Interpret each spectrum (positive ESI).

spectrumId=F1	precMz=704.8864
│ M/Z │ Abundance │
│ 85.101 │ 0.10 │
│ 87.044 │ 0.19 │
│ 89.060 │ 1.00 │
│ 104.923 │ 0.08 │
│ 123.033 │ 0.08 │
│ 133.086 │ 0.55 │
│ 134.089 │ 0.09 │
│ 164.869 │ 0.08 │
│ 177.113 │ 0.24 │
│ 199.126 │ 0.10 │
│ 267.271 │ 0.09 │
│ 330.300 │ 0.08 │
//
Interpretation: Low-mass fragments fit 89.060 C4H9O2+, 87.044 C4H7O2+, 85.101 C6H13+. Possible markers: 89.060 (polyethylene glycol unit). Retention time: 0.3 min. Energy setting: 35.

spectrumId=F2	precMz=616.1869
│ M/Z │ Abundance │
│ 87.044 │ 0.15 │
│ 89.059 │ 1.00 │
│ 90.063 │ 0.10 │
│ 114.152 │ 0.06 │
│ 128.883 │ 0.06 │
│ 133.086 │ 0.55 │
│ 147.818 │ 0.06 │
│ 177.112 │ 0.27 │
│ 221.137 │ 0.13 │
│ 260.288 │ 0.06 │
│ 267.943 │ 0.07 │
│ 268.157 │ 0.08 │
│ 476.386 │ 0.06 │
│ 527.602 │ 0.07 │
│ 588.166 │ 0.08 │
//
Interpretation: Best ion formula, uncertain: C26H34NO16+. Retention time: 1.2 min. Energy setting: 35.
Assigned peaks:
- 221.137 C10H21O5+
- 177.112 C8H17O4+
- 89.059 C4H9O2+
- 87.044 C4H7O2+

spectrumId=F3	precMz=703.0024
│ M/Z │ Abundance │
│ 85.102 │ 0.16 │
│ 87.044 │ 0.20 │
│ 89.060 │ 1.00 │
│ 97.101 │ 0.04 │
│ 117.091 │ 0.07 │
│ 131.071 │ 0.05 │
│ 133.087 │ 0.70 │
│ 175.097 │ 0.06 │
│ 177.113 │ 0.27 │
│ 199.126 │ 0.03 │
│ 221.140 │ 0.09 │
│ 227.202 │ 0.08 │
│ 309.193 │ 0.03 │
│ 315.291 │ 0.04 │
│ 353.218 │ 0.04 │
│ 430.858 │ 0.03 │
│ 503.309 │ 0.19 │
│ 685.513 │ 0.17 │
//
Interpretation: Low-mass fragments fit 89.060 C4H9O2+, 87.044 C4H7O2+, 85.102 C6H13+. Possible markers: 89.060 (polyethylene glycol unit). Retention time: 0.5 min. Energy setting: 35.

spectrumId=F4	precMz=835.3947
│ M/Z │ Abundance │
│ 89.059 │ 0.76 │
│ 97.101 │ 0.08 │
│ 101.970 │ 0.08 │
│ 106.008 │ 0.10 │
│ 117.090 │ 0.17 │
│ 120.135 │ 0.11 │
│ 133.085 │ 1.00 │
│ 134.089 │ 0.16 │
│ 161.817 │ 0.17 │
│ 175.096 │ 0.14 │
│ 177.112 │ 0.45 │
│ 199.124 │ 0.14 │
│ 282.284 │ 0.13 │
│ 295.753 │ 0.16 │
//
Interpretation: Low-mass fragments fit 117.090 C6H13O2+, 97.101 C7H13+, 89.059 C4H9O2+. Possible markers: 89.059 (polyethylene glycol unit). Retention time: 0.8 min. Energy setting: 35.

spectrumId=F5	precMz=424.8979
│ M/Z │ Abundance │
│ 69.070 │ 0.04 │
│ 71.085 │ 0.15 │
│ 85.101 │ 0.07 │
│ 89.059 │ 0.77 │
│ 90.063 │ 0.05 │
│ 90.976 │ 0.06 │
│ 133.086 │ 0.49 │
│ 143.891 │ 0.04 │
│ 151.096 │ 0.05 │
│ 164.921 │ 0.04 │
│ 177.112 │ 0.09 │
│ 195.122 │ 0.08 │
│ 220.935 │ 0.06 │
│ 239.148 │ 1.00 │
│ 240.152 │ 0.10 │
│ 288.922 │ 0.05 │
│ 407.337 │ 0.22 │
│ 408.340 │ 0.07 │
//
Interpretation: Low-mass fragments fit 89.059 C4H9O2+, 85.101 C6H13+, 71.085 C5H11+. Possible markers: 89.059 (polyethylene glycol unit). Retention time: 0.4 min. Energy setting: 35.

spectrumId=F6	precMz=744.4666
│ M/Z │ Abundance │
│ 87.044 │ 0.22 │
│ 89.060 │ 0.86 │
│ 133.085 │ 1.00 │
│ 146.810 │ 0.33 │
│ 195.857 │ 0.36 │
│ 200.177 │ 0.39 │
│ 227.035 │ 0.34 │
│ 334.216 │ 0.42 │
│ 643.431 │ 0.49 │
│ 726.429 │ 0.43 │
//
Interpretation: Low-mass fragments fit 89.060 C4H9O2+, 87.044 C4H7O2+. Possible markers: 89.060 (polyethylene glycol unit). Retention time: 0.4 min. Energy setting: 35.

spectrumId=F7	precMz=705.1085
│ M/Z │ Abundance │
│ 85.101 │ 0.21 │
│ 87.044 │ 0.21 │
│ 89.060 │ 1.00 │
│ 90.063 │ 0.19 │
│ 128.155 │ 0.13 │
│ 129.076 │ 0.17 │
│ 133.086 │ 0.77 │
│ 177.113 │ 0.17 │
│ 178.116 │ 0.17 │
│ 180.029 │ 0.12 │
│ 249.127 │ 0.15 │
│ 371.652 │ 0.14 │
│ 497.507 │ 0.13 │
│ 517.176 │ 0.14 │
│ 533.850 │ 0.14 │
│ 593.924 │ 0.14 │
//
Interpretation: Low-mass fragments fit 89.060 C4H9O2+, 87.044 C4H7O2+, 85.101 C6H13+. Possible markers: 89.060 (polyethylene glycol unit). Retention time: 0.4 min. Energy setting: 35.

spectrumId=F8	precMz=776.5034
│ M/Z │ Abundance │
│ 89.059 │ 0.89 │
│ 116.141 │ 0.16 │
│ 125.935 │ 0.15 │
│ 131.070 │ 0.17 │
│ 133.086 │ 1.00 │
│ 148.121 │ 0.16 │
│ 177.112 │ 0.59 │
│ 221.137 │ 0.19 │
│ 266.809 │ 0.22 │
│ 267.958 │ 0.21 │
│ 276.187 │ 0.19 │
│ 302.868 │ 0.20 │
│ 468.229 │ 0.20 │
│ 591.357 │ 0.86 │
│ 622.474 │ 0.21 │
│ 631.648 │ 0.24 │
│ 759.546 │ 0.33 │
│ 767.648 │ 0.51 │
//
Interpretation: Low-mass fragments fit 131.070 C6H11O3+, 89.059 C4H9O2+. Possible markers: 89.059 (polyethylene glycol unit). Retention time: 1.2 min. Energy setting: 35.

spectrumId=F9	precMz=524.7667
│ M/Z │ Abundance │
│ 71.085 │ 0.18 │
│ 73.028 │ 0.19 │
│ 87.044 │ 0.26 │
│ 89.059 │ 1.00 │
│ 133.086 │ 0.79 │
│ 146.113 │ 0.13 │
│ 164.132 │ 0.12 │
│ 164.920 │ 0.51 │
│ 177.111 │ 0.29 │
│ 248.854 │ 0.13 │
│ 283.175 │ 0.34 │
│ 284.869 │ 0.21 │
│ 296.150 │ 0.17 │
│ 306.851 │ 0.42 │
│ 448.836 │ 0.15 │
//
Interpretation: Low-mass fragments fit 89.059 C4H9O2+, 87.044 C4H7O2+, 73.028 C3H5O2+, 71.085 C5H11+. Possible markers: 89.059 (polyethylene glycol unit). Retention time: 0.3 min. Energy setting: 35.

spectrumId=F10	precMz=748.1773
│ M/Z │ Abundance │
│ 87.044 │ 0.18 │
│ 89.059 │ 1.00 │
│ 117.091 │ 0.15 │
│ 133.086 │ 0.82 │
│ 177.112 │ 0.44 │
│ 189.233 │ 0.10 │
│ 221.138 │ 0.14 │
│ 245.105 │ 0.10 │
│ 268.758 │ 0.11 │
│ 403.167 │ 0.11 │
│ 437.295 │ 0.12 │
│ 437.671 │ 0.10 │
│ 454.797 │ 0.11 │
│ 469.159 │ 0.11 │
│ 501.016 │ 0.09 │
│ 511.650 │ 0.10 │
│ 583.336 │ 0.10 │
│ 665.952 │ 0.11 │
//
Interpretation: Low-mass fragments fit 117.091 C6H13O2+, 89.059 C4H9O2+, 87.044 C4H7O2+. Possible markers: 89.059 (polyethylene glycol unit). Retention time: 1.2 min. Energy setting: 35.

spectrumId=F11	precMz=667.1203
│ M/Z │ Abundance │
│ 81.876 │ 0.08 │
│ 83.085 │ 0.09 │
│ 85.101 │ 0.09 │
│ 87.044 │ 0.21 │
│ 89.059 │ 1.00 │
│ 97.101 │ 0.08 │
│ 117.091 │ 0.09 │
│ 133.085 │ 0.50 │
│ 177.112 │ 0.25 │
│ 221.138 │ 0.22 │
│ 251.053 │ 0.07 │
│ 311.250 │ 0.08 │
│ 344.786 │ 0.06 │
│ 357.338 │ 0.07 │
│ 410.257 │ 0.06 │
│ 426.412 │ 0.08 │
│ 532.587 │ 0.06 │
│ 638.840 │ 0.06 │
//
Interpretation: Low-mass fragments fit 117.091 C6H13O2+, 97.101 C7H13+, 89.059 C4H9O2+, 87.044 C4H7O2+, 85.101 C6H13+, 83.085 C6H11+. Possible markers: 89.059 (polyethylene glycol unit). Tentative formulas, best first: C32H28O14P+ 0.20; C37H24NaO11+ 0.17. Retention time: 0.5 min. Energy setting: 35.

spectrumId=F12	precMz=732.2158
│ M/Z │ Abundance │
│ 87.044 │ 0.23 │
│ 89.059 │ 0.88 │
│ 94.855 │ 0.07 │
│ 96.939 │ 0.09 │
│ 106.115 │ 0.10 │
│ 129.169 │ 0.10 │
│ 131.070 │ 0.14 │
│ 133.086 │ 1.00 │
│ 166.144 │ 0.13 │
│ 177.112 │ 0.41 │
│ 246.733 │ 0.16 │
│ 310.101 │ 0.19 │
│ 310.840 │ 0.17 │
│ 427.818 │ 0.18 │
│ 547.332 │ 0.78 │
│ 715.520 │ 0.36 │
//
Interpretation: Low-mass fragments fit 131.070 C6H11O3+, 89.059 C4H9O2+, 87.044 C4H7O2+. Possible markers: 89.059 (polyethylene glycol unit). Retention time: 1.2 min. Energy setting: 35.

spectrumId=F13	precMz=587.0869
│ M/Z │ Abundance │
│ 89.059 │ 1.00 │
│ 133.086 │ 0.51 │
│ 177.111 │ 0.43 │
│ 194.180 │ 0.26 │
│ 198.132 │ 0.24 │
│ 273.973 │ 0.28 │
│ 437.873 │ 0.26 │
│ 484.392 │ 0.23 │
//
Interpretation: Low-mass fragments fit 89.059 C4H9O2+. Possible markers: 89.059 (polyethylene glycol unit). Tentative formulas, best first: C23H23O18+ 0.74. Top candidate: [M+H]+ of C23H22O18. Retention time: 0.6 min. Energy setting: 35.

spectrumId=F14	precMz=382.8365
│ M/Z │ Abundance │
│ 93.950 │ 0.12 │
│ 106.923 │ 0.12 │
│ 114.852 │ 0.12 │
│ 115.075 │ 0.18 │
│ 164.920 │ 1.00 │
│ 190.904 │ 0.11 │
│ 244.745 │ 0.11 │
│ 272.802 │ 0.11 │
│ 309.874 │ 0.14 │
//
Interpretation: Reads as inorganic or metal-containing ion. The spectrum may be mixed. Retention time: 1.0 min. Energy setting: 35.

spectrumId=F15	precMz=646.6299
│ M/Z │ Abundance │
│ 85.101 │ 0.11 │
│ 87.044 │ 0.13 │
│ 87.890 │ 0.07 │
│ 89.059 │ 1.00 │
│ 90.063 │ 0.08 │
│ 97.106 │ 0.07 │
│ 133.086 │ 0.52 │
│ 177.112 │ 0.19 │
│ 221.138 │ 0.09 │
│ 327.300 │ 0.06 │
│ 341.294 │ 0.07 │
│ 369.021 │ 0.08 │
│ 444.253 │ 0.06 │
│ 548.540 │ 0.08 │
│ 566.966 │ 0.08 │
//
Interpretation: Low-mass fragments fit 89.059 C4H9O2+, 87.044 C4H7O2+, 85.101 C6H13+. Possible markers: 89.059 (polyethylene glycol unit). Retention time: 0.2 min. Energy setting: 35.

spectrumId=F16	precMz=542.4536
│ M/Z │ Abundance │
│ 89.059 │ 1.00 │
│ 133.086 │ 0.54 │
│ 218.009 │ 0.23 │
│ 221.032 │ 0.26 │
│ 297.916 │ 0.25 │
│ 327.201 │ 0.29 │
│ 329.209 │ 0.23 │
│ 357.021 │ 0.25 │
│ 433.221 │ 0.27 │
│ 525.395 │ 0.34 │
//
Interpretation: Low-mass fragments fit 89.059 C4H9O2+. Possible markers: 89.059 (polyethylene glycol unit). Retention time: 0.4 min. Energy setting: 35.

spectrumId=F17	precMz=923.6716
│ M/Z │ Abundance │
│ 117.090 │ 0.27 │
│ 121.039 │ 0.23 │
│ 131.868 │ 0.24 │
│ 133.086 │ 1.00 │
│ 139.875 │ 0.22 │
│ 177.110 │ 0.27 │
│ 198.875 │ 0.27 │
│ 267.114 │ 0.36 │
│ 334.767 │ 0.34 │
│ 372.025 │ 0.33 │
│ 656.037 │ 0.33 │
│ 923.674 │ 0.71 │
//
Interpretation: Low-mass fragments fit 117.090 C6H13O2+. Retention time: 0.8 min. Energy setting: 35.

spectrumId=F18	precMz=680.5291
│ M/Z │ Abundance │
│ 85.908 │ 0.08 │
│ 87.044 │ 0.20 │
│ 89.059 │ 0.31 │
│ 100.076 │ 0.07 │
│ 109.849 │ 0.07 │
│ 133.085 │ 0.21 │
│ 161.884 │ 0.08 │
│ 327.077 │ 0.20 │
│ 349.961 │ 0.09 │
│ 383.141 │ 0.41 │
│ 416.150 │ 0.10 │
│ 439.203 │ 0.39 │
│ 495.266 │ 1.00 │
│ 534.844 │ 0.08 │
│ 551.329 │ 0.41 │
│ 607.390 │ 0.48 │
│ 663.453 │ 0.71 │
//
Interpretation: Low-mass fragments fit 100.076 C5H10NO+, 89.059 C4H9O2+, 87.044 C4H7O2+. Possible markers: 89.059 (polyethylene glycol unit). Retention time: 0.6 min. Energy setting: 35.

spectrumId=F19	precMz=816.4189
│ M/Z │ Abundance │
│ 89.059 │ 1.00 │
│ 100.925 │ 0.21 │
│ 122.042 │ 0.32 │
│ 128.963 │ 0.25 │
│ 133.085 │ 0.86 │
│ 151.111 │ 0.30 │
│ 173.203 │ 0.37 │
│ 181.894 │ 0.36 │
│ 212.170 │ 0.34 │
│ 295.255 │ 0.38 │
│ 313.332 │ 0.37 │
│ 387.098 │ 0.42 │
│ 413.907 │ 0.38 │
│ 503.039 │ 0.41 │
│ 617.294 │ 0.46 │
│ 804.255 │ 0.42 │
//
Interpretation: Low-mass fragments fit 89.059 C4H9O2+. Possible markers: 89.059 (polyethylene glycol unit). Retention time: 0.7 min. Energy setting: 35.

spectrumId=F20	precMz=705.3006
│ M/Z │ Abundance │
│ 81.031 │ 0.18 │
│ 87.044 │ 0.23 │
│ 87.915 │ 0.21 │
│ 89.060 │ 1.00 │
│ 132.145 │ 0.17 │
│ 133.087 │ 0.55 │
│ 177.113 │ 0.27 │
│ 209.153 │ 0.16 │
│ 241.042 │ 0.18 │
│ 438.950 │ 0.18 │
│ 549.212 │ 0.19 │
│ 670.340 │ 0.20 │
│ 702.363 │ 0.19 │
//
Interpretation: Low-mass fragments fit 89.060 C4H9O2+, 87.044 C4H7O2+. Possible markers: 89.060 (polyethylene glycol unit). Retention time: 1.2 min. Energy setting: 35.

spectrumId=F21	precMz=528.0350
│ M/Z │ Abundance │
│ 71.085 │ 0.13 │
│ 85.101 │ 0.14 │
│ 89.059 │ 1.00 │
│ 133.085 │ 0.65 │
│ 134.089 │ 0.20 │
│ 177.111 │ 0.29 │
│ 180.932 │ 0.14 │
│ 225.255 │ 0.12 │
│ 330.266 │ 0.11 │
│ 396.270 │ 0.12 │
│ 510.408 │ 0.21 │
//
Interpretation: Low-mass fragments fit 89.059 C4H9O2+, 85.101 C6H13+, 71.085 C5H11+. Possible markers: 89.059 (polyethylene glycol unit). Retention time: 0.2 min. Energy setting: 35.

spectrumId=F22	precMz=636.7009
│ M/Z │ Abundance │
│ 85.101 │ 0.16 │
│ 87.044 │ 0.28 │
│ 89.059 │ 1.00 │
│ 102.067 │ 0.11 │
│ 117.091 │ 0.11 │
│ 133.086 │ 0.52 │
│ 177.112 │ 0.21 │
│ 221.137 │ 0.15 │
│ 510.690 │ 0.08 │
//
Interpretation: Low-mass fragments fit 117.091 C6H13O2+, 89.059 C4H9O2+, 87.044 C4H7O2+, 85.101 C6H13+. Possible markers: 89.059 (polyethylene glycol unit). Retention time: 0.5 min. Energy setting: 35.

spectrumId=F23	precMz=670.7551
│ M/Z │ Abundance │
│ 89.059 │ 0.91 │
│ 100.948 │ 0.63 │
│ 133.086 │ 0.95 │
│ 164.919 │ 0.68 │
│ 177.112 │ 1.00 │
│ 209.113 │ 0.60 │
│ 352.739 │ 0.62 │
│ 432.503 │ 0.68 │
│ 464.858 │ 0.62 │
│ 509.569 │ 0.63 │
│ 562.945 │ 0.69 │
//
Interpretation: Reads as inorganic or metal-containing ion. Retention time: 0.3 min. Energy setting: 35.

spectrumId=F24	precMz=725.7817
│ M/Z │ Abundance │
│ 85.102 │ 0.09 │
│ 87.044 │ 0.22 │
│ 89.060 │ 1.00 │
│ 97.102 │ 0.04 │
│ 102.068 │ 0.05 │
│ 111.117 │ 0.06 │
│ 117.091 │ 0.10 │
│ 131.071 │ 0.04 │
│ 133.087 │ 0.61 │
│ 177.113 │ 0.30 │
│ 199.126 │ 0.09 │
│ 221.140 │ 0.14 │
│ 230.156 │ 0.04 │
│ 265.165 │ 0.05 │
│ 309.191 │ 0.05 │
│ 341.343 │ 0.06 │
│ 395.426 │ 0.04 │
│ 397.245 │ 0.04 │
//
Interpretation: Low-mass fragments fit 111.117 C8H15+, 89.060 C4H9O2+, 87.044 C4H7O2+, 85.102 C6H13+. Possible markers: 89.060 (polyethylene glycol unit). Retention time: 1.0 min. Energy setting: 35.

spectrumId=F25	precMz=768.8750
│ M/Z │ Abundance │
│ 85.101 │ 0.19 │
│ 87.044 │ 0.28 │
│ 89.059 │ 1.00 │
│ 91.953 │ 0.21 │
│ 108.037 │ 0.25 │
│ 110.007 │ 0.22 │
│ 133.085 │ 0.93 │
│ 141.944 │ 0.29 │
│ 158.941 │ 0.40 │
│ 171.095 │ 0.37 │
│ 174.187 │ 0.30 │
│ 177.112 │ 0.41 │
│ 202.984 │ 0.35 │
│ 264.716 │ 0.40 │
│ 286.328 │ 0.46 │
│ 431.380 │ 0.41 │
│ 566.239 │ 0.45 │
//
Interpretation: Low-mass fragments fit 89.059 C4H9O2+, 87.044 C4H7O2+, 85.101 C6H13+. Possible markers: 89.059 (polyethylene glycol unit). Retention time: 0.5 min. Energy setting: 35.

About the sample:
Species: Homo sapiens
Mass spectrometer: Obitrap ID-X Tribrid
Time: 2-10 days (fresh, pre-placement)
Method: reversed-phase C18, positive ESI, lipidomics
Clinical group: deceased body donor
Decomposition stage: Fresh
Material: tibial bone
Title: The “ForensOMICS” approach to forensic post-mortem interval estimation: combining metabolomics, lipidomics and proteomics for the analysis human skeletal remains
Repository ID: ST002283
